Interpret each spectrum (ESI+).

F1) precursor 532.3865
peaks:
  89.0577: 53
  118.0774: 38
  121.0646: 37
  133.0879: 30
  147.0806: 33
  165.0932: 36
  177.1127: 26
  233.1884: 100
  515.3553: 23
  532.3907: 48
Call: No annotation. Retention time: 4.0 min.

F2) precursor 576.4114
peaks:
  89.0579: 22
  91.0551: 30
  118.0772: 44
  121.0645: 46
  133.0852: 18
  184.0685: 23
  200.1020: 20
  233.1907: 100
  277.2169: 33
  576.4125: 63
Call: Tentative composition C30H58NO9+. This scan alone may not settle the call. Confidence 0.79. Retention time: 4.0 min.
Peaks:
- 576.4125: C30H58NO9+ precursor
- 277.2169: C18H29O2+
- 233.1907: C16H25O+
- 133.0852: C6H13O3+
- 121.0645: C8H9O+
- 91.0551: C7H7+
Ranked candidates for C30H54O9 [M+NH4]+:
- 0.28 CCCCCCCCc1ccc(OCCOCCOCCOCCOCCOCCOCCOCCO)cc1
- 0.03 CCCCCCCCOCCOCCOCCOCCOCCOCCOCCOCCOc1ccccc1
- 0.69 none of these

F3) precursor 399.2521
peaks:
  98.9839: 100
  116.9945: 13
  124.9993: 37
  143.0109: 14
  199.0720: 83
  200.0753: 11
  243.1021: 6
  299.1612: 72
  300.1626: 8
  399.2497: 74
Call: Tentatively Tri(butoxyethyl)phosphate, CCCCOCCOP(=O)(OCCOCCCC)OCCOCCCC (C18H39O7P, [M+H]+). Confidence 0.57. Retention time: 4.2 min.
Peaks:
- 399.2497: C18H40O7P+ precursor
- 299.1612: C12H28O6P+
- 243.1021: C8H20O6P+
- 199.0720: C6H16O5P+
- 143.0109: C2H8O5P+
- 124.9993: C2H6O4P+
- 98.9839: H4O4P+
Ranked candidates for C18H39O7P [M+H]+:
- 0.63 Tri(butoxyethyl)phosphate, CCCCOCCOP(=O)(OCCOCCCC)OCCOCCCC
- 0.13 tris[1-(2-methylpropoxy)ethyl] phosphate, CC(C)COC(C)OP(=O)(OC(C)OCC(C)C)OC(C)OCC(C)C
- 0.24 none of these

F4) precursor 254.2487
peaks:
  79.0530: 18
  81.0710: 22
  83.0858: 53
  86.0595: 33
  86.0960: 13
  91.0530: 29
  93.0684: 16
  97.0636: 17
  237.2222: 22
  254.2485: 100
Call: Tentative composition C16H32NO+. Confidence 0.80. Retention time: 4.4 min.
Peaks:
- 254.2485: C16H32NO+ precursor
- 237.2222: C16H29O+ loss of NH3
- 97.0636: C6H9O+
- 93.0684: C7H9+
- 91.0530: C7H7+
- 86.0960: C5H12N+
- 86.0595: C4H8NO+
- 83.0858: C6H11+
- 81.0710: C6H9+
- 79.0530: C6H7+

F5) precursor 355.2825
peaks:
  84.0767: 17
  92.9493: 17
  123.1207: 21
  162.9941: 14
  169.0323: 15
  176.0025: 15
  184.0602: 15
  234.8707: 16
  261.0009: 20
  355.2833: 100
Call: Tentative composition C21H39O4+. This scan alone may not settle the call. Much of the strong signal is not assigned to this ion. Retention time: 4.6 min.

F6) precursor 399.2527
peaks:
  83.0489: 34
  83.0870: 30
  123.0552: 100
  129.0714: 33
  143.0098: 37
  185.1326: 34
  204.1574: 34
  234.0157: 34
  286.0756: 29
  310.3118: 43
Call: Tentative composition C23H36NaO4+. This ion alone may not settle the call. Retention time: 4.7 min.

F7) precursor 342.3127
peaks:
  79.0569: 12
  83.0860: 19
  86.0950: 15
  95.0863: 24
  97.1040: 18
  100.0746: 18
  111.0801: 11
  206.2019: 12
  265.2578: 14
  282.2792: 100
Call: Ranked ion formulas (unconfirmed): C19H40N3O2+ 0.17. Fragments with one fitting formula: 95.0863 C7H11+, 86.0950 C5H12N+, 83.0860 C6H11+. Commonly read as 86.0950 (leucine or isoleucine immonium), though other structures fit. Retention time: 4.9 min.

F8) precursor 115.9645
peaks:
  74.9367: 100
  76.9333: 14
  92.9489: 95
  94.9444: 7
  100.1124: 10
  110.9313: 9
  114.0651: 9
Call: Likely inorganic or metal-containing ion. Confidence 0.80. Retention time: 6.1 min.

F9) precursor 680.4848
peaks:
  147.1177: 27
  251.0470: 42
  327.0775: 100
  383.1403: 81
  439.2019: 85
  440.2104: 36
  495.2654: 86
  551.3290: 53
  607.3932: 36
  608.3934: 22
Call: Tentative composition C42H67NO4P+. Confidence 0.71. Retention time: 7.5 min.
Peaks:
- 608.3934: C37H55NO4P+ loss of C5H12
- 607.3932: C38H56O4P+ loss of C4H11N
- 551.3290: C34H48O4P+
- 495.2654: C30H40O4P+
- 439.2019: C26H32O4P+
- 383.1403: C22H24O4P+
- 147.1177: C11H15+

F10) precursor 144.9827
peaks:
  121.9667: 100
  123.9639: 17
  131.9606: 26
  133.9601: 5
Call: Likely inorganic or metal-containing ion. Confidence 0.80. Retention time: 7.5 min.

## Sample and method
Instrument: maXis
Study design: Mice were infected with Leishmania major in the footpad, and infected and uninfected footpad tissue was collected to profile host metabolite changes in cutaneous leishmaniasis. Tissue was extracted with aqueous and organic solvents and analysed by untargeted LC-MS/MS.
Run type: blank
Method: aqueous extract
Project: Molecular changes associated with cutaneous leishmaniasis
